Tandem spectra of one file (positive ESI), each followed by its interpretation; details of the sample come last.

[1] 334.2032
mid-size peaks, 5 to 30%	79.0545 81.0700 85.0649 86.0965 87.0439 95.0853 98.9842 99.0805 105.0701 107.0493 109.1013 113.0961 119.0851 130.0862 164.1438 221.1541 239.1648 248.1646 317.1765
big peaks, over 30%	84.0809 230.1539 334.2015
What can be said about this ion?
Precursor loses NH3 to 317.1765. Candidate ion formulas, none certain: C16H32NO4S+ (96% of fragment height). Under C16H32NO4S+: main product ions: 317.1765 C16H29O4S+, 248.1646 C15H22NO2+, 239.1648 C14H23O3+, 230.1539 C15H20NO+, 221.1541 C14H21O2+, 164.1438 C11H18N+, 130.0862 C6H12NO2+, 119.0851 C9H11+, 113.0961 C7H13O+, 109.1013 C8H13+, 107.0493 C7H7O+, 105.0701 C8H9+, 99.0805 C6H11O+, 95.0853 C7H11+, 87.0439 C4H7O2+, 86.0965 C5H12N+, 85.0649 C5H9O+, 84.0809 C5H10N+, 81.0700 C6H9+, 79.0545 C6H7+. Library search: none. Eluted at 3.4 min.

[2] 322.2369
small peaks, up to 5%	83.0494 [C5H7O+] 95.0489 [C6H7O+] 105.0695 [C8H9+] 123.0808 [C8H11O+] 123.1171 [C9H15+] 131.0853 [C10H11+] 149.0599 [C9H9O2+] 159.1168 [C12H15+] 261.1483 287.1639 303.1586
mid-size peaks, 5 to 30%	67.0545 [C5H7+] 69.0701 [C5H9+] 81.0700 [C6H9+] 93.0698 [C7H9+] 95.0855 [C7H11+] 107.0854 [C8H11+] 109.0647 [C7H9O+] 109.1012 [C8H13+] 119.0859 [C9H11+] 121.1014 [C9H13+]
big peaks, over 30%	322.2375 [precursor]
What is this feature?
Ion formula probably C19H32NO3+. Estimated probability 0.77. Eluted at 3.9 min.

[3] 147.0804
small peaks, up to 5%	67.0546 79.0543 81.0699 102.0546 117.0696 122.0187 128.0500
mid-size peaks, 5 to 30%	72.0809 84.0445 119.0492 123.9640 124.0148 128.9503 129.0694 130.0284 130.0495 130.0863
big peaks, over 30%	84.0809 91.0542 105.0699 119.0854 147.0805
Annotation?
Precursor loses CO to 119.0854, C2H4 to 119.0492, C2H2O to 105.0699. By mass alone: 129.0694 C10H9+, 119.0854 C9H11+, 105.0699 C8H9+, 91.0542 C7H7+, 84.0809 C5H10N+, 72.0809 C4H10N+. No confident formula. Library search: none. Eluted at 2.8 min.

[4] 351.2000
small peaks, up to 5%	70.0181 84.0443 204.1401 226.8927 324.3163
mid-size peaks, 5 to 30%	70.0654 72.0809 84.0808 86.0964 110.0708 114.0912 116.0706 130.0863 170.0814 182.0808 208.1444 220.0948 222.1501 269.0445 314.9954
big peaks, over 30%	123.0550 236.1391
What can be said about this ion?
By mass alone: 170.0814 C8H12NO3+, 130.0863 C6H12NO2+, 123.0550 C6H7N2O+, 116.0706 C5H10NO2+, 114.0912 C6H12NO+, 110.0708 C5H8N3+, 86.0964 C5H12N+, 84.0808 C5H10N+, 72.0809 C4H10N+, 70.0654 C4H8N+. No confident formula. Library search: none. Eluted at 2.5 min.

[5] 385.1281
mid-size peaks, 5 to 30%	81.0701 [C6H9+] 84.0808 93.0698 [C7H9+] 109.1015 [C8H13+] 135.0443 [C8H7O2+] 165.0186 [C8H5O4+] 183.0286 [C8H7O5+] 195.0297 263.0556 [C13H11O6+] 302.1593 311.1002 367.1178 [C21H19O6+ (loss of H2O)] 367.1669
big peaks, over 30%	69.0338 [C4H5O+] 131.0494 [C9H7O+] 191.0342 [C10H7O4+] 219.0282 [C11H7O5+] 245.0439 [C13H9O5+] 255.1135 269.0794 [C16H13O4+] 323.0906 [C19H15O5+ (loss of C2H6O2)] 349.1067 [C21H17O5+ (loss of 2 H2O)]
Which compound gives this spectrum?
[M+H]+ of C21H20O7; best candidate, uncertain: 7-deoxy-13-dihydrodaunomycinon, COc1cccc2c1C(=O)c1c(O)c3c(c(O)c1C2=O)CC(O)(C(C)O)CC3. Estimated probability 0.50. Eluted at 3.7 min.
Possible structures for C21H20O7 [M+H]+ (probability): 7-deoxy-13-dihydrodaunomycinon, COc1cccc2c1C(=O)c1c(O)c3c(c(O)c1C2=O)CC(O)(C(C)O)CC3, p=0.50; not listed, p=0.50

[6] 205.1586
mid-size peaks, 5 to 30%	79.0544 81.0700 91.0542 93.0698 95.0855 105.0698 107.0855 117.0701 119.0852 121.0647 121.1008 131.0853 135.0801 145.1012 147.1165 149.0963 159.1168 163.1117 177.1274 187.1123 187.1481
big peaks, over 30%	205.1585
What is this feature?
Precursor loses H2O to 187.1481, C2H4 to 177.1274, C2H6O to 159.1168, C4H8 to 149.0963. By mass alone: 163.1117 C11H15O+, 159.1168 C12H15+, 149.0963 C10H13O+, 147.1165 C11H15+, 145.1012 C11H13+, 135.0801 C9H11O+, 131.0853 C10H11+, 121.1008 C9H13+, 121.0647 C8H9O+, 119.0852 C9H11+, 117.0701 C9H9+, 107.0855 C8H11+, 105.0698 C8H9+, 95.0855 C7H11+, 93.0698 C7H9+, 91.0542 C7H7+, 81.0700 C6H9+, 79.0544 C6H7+. No confident formula. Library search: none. Eluted at 3.5 min.

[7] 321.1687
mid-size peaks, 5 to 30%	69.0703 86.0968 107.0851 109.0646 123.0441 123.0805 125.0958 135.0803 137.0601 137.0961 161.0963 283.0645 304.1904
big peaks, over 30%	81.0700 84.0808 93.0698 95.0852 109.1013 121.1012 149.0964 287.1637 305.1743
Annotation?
By mass alone: 149.0964 C10H13O+, 137.0961 C9H13O+, 137.0601 C8H9O2+, 135.0803 C9H11O+, 125.0958 C8H13O+, 123.0805 C8H11O+, 123.0441 C7H7O2+, 121.1012 C9H13+, 109.1013 C8H13+, 109.0646 C7H9O+, 107.0851 C8H11+, 95.0852 C7H11+, 93.0698 C7H9+, 86.0968 C5H12N+, 84.0808 C5H10N+, 81.0700 C6H9+, 69.0703 C5H9+. No confident formula. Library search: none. Eluted at 3.4 min.

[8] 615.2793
mid-size peaks, 5 to 30%	70.0655 [C4H8N+] 85.0358 86.0963 [C5H12N+] 86.8924 91.9123 110.0716 [C5H8N3+] 120.0680 121.0649 [C8H9O+] 162.0523 [C7H9NNaO2+] 167.8667 188.0686 [C9H11NNaO2+] 291.1473 [C17H20N2NaO+] 333.1203 350.8990 443.4309 450.7561 475.2086 [C27H32NaO6+]
big peaks, over 30%	163.0600 [C6H11O5+] 329.1483 335.1352 474.2013 615.2798 [precursor]
Which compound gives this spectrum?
Likely formula C32H40N4O7 ([M+Na]+, ion C32H40N4NaO7+). Likely class: Tetrapyrroles and derivatives. Another ion of the same compound would help confirm this. Estimated probability 0.81. Eluted at 3.1 min.

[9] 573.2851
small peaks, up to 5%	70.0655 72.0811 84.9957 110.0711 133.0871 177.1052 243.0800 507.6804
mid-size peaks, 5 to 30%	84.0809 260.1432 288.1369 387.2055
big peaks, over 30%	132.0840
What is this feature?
By mass alone: 84.0809 C5H10N+. No confident formula. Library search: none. Eluted at 3.6 min.

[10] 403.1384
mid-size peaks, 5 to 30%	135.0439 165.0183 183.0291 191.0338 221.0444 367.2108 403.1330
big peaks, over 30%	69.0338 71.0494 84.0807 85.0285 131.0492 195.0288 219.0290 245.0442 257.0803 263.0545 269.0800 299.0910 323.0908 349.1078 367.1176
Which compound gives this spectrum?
Precursor loses 2 H2O to 367.1176, 3 H2O to 349.1078, C6H10O4 to 257.0803. By mass alone: 85.0285 C4H5O2+, 84.0807 C5H10N+, 71.0494 C4H7O+, 69.0338 C4H5O+. No confident formula. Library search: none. Eluted at 3.7 min.

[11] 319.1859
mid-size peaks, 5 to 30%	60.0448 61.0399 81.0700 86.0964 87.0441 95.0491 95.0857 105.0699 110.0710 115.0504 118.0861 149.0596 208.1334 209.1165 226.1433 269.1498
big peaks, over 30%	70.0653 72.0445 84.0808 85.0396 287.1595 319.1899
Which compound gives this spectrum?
Precursor loses CH4O to 287.1595. Candidate ion formulas, none certain: C14H27N2O6+ (96% of fragment height). Top candidate: [M+H]+ of C14H26N2O6. Under C14H27N2O6+: main product ions: 287.1595 C13H23N2O5+, 269.1498 C13H21N2O4+, 226.1433 C12H20NO3+, 209.1165 C12H17O3+, 208.1334 C12H18NO2+, 149.0596 C9H9O2+, 118.0861 C5H12NO2+, 115.0504 C4H7N2O2+, 105.0699 C8H9+, 95.0857 C7H11+, 95.0491 C6H7O+, 86.0964 C5H12N+, 85.0396 C3H5N2O+, 84.0808 C5H10N+, 81.0700 C6H9+, 72.0445 C3H6NO+, 70.0653 C4H8N+, 60.0448 C2H6NO+. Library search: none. Eluted at 2.6 min.

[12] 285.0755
small peaks, up to 5%	72.0809 81.0698 86.0963 95.0855 119.0851 120.0806 130.0656 133.1008 145.1010 183.0284 183.1156 230.0894 258.0842 266.2110 267.1178 267.1754
mid-size peaks, 5 to 30%	70.0653 84.0807
big peaks, over 30%	163.0389 [C9H7O3+] 229.0859 [C14H13O3+ (loss of C2O2)] 257.0805 [C15H13O4+ (loss of CO)] 285.0768 [precursor]
Annotation?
[M+H]+ of C16H12O5; best candidate, uncertain: Prunetin, COc1cc(O)c2c(=O)c(-c3ccc(O)cc3)coc2c1. Likely class: Isoflavonoids. Estimated probability 0.65. Eluted at 2.9 min.
Possible structures for C16H12O5 [M+H]+ (probability): Prunetin, COc1cc(O)c2c(=O)c(-c3ccc(O)cc3)coc2c1, p=0.65; not listed, p=0.35

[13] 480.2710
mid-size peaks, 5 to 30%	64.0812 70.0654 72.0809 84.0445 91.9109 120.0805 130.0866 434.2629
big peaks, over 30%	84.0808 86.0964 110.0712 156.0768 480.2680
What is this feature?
By mass alone: 156.0768 C6H10N3O2+, 130.0866 C6H12NO2+, 120.0805 C8H10N+, 110.0712 C5H8N3+, 86.0964 C5H12N+, 84.0808 C5H10N+, 84.0445 C4H6NO+, 72.0809 C4H10N+, 70.0654 C4H8N+. Candidate ion formulas, none certain: C24H38N3O7+ (90% of fragment height). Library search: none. Eluted at 2.8 min.

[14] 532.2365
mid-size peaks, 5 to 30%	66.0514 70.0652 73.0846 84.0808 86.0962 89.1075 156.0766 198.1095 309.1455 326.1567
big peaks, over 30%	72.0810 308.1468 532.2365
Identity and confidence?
By mass alone: 156.0766 C6H10N3O2+, 89.1075 C4H13N2+, 86.0962 C5H12N+, 84.0808 C5H10N+, 72.0810 C4H10N+, 70.0652 C4H8N+. No confident formula. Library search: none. Eluted at 2.5 min.

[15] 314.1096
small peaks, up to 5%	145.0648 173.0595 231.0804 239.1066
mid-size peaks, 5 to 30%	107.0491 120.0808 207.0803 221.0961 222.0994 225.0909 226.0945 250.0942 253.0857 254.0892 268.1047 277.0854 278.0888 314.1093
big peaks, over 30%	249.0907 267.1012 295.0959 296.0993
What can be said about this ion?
Ion formula probably C18H17O5+. The selected precursor is its M+1 isotope peak. Estimated probability 0.76. Eluted at 3.4 min.

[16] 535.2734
mid-size peaks, 5 to 30%	70.0653 [C4H8N+] 84.0809 [C5H10N+] 86.0599 [C4H8NO+] 91.9133 110.0713 [C5H8N3+] 130.0493 [C5H8NO3+] 130.0865 [C6H12NO2+] 169.0788 206.1181 [C12H16NO2+] 252.1697 [C13H22N3O2+] 262.9077 294.1815 [C15H24N3O3+] 307.8729 322.1755 [C16H24N3O4+] 435.2848 [C24H39N2O5+ (loss of C2N2O3)]
big peaks, over 30%	86.0965 [C5H12N+] 116.0705 [C5H10NO2+] 120.0806 [C8H10N+] 132.0652 [C5H10NO3+] 245.1494 [C11H21N2O4+] 263.1389 [C14H19N2O3+] 273.1444 [C12H21N2O5+]
What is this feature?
Likely formula C26H38N4O8 ([M+H]+, ion C26H39N4O8+). Estimated probability 0.90. Eluted at 3.2 min.

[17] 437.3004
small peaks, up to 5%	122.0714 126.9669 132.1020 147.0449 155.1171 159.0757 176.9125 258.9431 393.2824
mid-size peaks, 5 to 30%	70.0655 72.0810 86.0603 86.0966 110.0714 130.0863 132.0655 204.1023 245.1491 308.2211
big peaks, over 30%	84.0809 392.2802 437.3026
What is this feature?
Precursor loses CH3NO to 392.2802. Candidate ion formulas, none certain: C24H41N2O5+ (82% of fragment height). Under C24H41N2O5+: fragment formulas: 392.2802 C23H38NO4+, 308.2211 C18H30NO3+, 245.1491 C11H21N2O4+, 204.1023 C12H14NO2+, 159.0757 C6H11N2O3+, 155.1171 C8H15N2O+, 147.0449 C9H7O2+, 132.1020 C6H14NO2+, 132.0655 C5H10NO3+, 130.0863 C6H12NO2+, 86.0966 C5H12N+, 86.0603 C4H8NO+, 84.0809 C5H10N+, 72.0810 C4H10N+, 70.0655 C4H8N+. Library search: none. Eluted at 2.9 min.

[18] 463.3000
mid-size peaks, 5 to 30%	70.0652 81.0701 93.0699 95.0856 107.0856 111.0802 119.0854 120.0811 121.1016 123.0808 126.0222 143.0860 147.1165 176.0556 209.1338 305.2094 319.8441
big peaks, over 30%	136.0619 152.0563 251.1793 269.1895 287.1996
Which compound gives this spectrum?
By mass alone: 147.1165 C11H15+, 143.0860 C11H11+, 136.0619 C5H6N5+, 123.0808 C8H11O+, 121.1016 C9H13+, 120.0811 C8H10N+, 119.0854 C9H11+, 111.0802 C7H11O+, 107.0856 C8H11+, 95.0856 C7H11+, 93.0699 C7H9+, 81.0701 C6H9+, 70.0652 C4H8N+. No confident formula. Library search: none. Eluted at 3.9 min.

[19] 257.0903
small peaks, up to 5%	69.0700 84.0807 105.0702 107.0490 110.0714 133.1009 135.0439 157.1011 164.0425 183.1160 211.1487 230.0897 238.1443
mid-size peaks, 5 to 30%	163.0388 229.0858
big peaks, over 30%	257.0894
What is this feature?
The ion is C12H14N2NaO3+. Another ion of the same compound would help confirm this. Eluted at 2.9 min.

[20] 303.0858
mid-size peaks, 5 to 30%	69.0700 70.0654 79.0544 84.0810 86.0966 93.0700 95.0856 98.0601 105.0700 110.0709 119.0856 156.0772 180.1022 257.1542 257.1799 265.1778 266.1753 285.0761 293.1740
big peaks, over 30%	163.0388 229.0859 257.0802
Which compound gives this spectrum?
Precursor loses H2O to 285.0761, CH2O2 to 257.0802, C2H2O3 to 229.0859. By mass alone: 119.0856 C9H11+, 110.0709 C5H8N3+, 105.0700 C8H9+, 98.0601 C5H8NO+, 95.0856 C7H11+, 93.0700 C7H9+, 86.0966 C5H12N+, 84.0810 C5H10N+, 79.0544 C6H7+, 70.0654 C4H8N+, 69.0700 C5H9+. Candidate ion formulas, none certain: C8H21N2O6P2+ (76% of fragment height). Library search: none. Eluted at 2.9 min.

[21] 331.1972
mid-size peaks, 5 to 30%	70.0654 [C4H8N+] 81.0698 [C6H9+] 83.0493 [C5H7O+] 84.0444 [C4H6NO+] 84.0809 [C5H10N+] 85.0284 [C4H5O2+] 86.0964 [C5H12N+] 110.0602 [C6H8NO+] 110.0711 [C5H8N3+] 111.0441 [C6H7O2+] 123.0438 [C7H7O2+] 126.0551 [C6H8NO2+] 128.0707 [C6H10NO2+] 130.0863 [C6H12NO2+] 144.0654 [C6H10NO3+] 173.1287 [C8H17N2O2+] 174.1498 184.1693 [C11H22NO+] 187.1328 [C10H19O3+] 254.1026 272.1125
big peaks, over 30%	85.0397 [C3H5N2O+]
Annotation?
Ion formula probably C14H27N4O5+. Estimated probability 0.53. Eluted at 2.8 min.
Possible structures for C14H26N4O5 [M+H]+ (probability): prolylseryllysine, NCCCCC(NC(=O)C(CO)NC(=O)C1CCCN1)C(=O)O, p=0.07; Lys-Pro-Ser, NCCCCC(N)C(=O)N1CCCC1C(=O)NC(CO)C(=O)O, p=0.05; not listed, p=0.88

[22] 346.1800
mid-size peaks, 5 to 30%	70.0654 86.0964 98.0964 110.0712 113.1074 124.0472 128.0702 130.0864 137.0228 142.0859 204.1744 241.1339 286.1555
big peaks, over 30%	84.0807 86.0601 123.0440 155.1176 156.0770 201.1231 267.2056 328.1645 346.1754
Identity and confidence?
By mass alone: 155.1176 C8H15N2O+, 142.0859 C7H12NO2+, 130.0864 C6H12NO2+, 123.0440 C7H7O2+, 113.1074 C6H13N2+, 110.0712 C5H8N3+, 98.0964 C6H12N+, 86.0964 C5H12N+, 86.0601 C4H8NO+, 84.0807 C5H10N+, 70.0654 C4H8N+. No confident formula. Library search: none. Eluted at 2.3 min.

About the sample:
Source: Mus musculus
Instrument: Q Exactive
Treatment: BBS (control)
Extract: methanol-water (1:1)
Method: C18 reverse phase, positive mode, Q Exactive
Strain: C57BL/6N
Material: stool
Latitude and longitude as deposited: 42.06 N, 87.67 W
Time: post stress
Sleep: sleep deprivation
Study: ONR Primary - Stool
